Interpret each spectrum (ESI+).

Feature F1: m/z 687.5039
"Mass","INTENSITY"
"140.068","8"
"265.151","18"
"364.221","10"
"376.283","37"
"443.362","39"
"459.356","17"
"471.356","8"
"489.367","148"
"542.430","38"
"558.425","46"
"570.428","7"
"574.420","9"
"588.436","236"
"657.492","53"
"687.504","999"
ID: Ion C37H68N4NaO6+, likely [M+Na]+ of C37H68N4O6; structure open. RT 5.9 min.

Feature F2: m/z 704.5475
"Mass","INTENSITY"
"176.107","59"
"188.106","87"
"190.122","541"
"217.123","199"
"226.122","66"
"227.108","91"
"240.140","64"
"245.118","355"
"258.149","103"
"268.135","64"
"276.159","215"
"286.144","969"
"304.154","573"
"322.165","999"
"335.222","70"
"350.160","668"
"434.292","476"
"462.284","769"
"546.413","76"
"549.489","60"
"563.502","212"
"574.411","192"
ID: Formula candidates: C42H74NO7+, score 0.87. The first would be C42H73NO7 as [M+H]+. RT 5.7 min.

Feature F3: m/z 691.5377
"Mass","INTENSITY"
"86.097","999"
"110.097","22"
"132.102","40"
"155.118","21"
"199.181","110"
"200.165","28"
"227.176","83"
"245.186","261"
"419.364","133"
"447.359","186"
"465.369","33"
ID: Ion formula probably C39H71N4O6+. RT 5.9 min.

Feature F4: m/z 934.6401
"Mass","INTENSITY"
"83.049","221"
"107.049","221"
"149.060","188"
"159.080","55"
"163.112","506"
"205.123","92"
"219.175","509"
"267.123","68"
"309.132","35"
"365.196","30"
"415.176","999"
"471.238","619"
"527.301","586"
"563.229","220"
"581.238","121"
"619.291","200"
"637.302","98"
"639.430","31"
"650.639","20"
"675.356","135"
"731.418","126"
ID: Peaks explained: 527.301 C31H43O7+, 471.238 C27H35O7+, 415.176 C23H27O7+, 219.175 C15H23O+. Likely CC(C)(C)c1cc(CCC(=O)OCC(CO)(COC(=O)CCc2cc(C(C)(C)C)c(O)c(C(C)(C)C)c2)COC(=O)CCc2cc(C(C)(C)C)c(O)c(C(C)(C)C)c2)cc(C(C)(C)C)c1O (C56H84O10, [M+NH4]+). RT 6.0 min.
Chance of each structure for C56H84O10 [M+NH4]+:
  CC(C)(C)c1cc(CCC(=O)OCC(CO)(COC(=O)CCc2cc(C(C)(C)C)c(O)c(C(C)(C)C)c2)COC(=O)CCc2cc(C(C)(C)C)c(O)c(C(C)(C)C)c2)cc(C(C)(C)C)c1O: 74%
  other: 26%

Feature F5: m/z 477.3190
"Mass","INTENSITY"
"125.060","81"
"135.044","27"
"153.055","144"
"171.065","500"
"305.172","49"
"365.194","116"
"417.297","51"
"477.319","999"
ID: Ion C26H46NaO6+, likely [M+Na]+ of C26H46O6; structure open. RT 5.9 min.
Chance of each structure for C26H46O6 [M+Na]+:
  CCCCC(CC)COC(=O)C1CCC(OC(C)=O)CC1C(=O)OCC(CC)CCCC (in silico): 6%
  CCCCC(CC)COC(=O)C1CC(OC(C)=O)CC(C(=O)OCC(CC)CCCC)C1 (in silico): 4%
  other: 90%

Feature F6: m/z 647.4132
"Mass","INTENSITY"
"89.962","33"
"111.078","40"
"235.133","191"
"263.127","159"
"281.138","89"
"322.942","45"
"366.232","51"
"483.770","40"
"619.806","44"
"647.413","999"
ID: Ion formula probably C35H60NaO9+. A better scan would help confirm this. RT 6.0 min.

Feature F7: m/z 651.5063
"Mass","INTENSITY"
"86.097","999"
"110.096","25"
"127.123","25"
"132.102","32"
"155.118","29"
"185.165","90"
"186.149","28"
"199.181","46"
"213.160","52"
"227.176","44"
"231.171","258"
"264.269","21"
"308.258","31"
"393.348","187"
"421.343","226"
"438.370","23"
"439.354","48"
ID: Ion C36H67N4O6+, likely [M+H]+ of C36H66N4O6; structure open. Likely class: Peptidomimetics. RT 5.8 min.

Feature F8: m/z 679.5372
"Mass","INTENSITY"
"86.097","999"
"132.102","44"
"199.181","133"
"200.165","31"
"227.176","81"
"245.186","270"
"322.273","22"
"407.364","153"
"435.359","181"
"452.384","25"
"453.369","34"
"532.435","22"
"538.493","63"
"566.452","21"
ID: Ion C38H71N4O6+, likely [M+H]+ of C38H70N4O6; structure open. RT 5.9 min.
Chance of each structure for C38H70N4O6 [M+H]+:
  CCCCCCCCCCCC1CC(=O)NC(CC(C)C)C(=O)NC(CC(C)C)C(=O)NC(CC(C)C)C(=O)NC(CC(C)C)C(=O)O1 (in silico): 12%
  CCCCCCCCCCCC1CC(=O)NC(CC(C)C)C(=O)NC(CC(C)C)C(=O)NC(CC(C)C)C(=O)NC(C(C)CC)C(=O)O1 (in silico): 5%
  other: 83%

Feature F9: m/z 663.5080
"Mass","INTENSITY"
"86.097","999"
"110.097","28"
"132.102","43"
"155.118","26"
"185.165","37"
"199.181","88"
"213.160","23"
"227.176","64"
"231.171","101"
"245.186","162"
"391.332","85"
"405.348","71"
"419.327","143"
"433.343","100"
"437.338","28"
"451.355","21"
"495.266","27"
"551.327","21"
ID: Formula candidates: C35H72N2O7P+, score 0.19. Fragments with one fitting formula: 86.097 C5H12N+. RT 5.7 min.

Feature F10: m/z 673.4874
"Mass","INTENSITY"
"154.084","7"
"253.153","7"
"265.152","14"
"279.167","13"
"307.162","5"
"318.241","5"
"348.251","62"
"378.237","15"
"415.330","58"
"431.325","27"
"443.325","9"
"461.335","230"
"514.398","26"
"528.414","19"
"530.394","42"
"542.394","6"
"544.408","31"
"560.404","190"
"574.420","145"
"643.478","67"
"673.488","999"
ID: Ion formula probably C36H66N4NaO6+. RT 5.8 min.

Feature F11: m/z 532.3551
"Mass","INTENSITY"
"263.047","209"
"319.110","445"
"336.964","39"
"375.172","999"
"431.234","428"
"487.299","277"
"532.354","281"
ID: Formula candidates: C31H51NO4P+, score 0.33. Neutral losses: C2H7N to 487.299. RT 5.9 min.

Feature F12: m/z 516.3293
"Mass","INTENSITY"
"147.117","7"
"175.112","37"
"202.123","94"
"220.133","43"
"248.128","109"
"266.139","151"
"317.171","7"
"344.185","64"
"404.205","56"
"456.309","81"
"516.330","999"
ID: Formula candidates: C23H51NO9P+, score 0.30; C28H47NNaO6+, score 0.08. Neutral losses: C2H4O2 to 456.309. RT 5.7 min.

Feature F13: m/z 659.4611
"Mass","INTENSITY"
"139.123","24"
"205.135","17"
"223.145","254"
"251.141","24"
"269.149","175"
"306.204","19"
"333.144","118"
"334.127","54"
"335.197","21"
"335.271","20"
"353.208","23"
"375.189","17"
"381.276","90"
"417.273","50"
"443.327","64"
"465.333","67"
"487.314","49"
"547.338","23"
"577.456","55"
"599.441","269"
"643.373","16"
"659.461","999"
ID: Ion formula probably C36H64N2NaO7+. RT 6.0 min.

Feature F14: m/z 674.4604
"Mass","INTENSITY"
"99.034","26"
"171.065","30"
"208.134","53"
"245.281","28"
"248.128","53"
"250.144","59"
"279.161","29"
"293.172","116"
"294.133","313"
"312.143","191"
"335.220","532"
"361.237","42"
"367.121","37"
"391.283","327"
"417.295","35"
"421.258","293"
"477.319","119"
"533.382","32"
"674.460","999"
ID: Ion formula probably C37H65NNaO8+. Another ion of the same compound would help confirm this. RT 6.0 min.

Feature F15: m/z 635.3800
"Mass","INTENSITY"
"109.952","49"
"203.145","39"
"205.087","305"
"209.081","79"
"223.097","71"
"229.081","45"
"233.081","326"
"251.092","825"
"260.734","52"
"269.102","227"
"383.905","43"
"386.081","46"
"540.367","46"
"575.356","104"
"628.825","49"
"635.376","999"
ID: Ion formula probably C33H56NaO10+. A better scan would help confirm this. RT 5.8 min.

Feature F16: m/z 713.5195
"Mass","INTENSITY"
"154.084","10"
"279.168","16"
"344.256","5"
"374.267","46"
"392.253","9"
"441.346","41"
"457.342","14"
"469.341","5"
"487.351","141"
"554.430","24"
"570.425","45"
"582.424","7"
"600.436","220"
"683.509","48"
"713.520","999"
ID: Ion formula probably C39H70N4NaO6+. Another ion of the same compound would help confirm this. RT 5.9 min.

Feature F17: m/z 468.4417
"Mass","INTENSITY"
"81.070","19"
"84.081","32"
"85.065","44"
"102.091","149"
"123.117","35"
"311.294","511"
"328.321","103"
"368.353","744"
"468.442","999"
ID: Likely CCCCCCCCCCCCCCCCCC(=O)OCCN1C(C)(C)CC(O)CC1(C)C or a close isomer (C29H57NO3, [M+H]+). Likely class: Fatty Acyls. RT 5.7 min.
Chance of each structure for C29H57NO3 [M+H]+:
  CCCCCCCCCCCCCCCCCC(=O)OCCN1C(C)(C)CC(O)CC1(C)C: 71%
  other: 29%

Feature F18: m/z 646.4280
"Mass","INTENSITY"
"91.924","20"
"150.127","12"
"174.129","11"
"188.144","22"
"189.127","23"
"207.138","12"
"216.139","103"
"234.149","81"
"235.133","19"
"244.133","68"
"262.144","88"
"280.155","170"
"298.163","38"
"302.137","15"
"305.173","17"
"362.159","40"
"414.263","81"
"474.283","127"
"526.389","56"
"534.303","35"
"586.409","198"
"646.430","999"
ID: Assigned ions: 474.283 C25H41NNaO6+, 280.155 C15H22NO4+, 262.144 C15H20NO3+, 216.139 C14H18NO+. Ion C35H61NNaO8+, likely [M+Na]+ of C35H61NO8; structure open. RT 5.9 min.

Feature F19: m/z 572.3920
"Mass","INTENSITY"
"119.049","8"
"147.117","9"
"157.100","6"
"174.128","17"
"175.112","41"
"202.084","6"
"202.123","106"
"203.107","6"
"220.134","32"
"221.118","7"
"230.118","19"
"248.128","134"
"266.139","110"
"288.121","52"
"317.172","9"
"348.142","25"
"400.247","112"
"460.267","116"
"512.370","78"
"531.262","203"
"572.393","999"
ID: Neutral losses: C2H4O2 to 512.370. Fragments with one fitting formula: 174.128 C12H16N+. RT 5.9 min.

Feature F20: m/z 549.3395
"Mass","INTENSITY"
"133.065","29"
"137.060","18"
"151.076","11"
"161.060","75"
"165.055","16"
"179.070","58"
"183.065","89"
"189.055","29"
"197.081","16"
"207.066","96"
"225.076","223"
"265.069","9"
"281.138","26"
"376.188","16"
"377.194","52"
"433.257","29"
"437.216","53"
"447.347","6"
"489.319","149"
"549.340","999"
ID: Formula candidates: C29H50NaO8+, score 0.26. Neutral losses: C2H4O2 to 489.319. RT 5.8 min.

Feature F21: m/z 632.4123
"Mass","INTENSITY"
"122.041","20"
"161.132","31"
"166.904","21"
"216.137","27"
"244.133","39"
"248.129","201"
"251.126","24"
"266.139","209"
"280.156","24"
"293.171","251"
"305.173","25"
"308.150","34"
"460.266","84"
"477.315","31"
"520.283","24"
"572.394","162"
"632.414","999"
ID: Ion formula probably C34H59NNaO8+. A better scan would help confirm this. RT 5.8 min.

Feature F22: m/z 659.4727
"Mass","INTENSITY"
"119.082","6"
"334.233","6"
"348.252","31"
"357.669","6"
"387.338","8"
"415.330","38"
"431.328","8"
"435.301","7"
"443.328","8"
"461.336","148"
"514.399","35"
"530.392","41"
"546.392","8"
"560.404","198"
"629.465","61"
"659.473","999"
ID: Ion C35H64N4NaO6+, likely [M+Na]+ of C35H64N4O6; structure open. RT 5.7 min.

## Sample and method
Organism or sample type: Bacillus subtilis
MS platform: Q Exactive
Preparation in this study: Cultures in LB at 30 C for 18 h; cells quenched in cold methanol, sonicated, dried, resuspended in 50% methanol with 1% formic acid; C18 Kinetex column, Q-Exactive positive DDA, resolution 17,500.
Sample metadata: medium: LB
Title: Bacilus subtilis fungus interaction II
Accession: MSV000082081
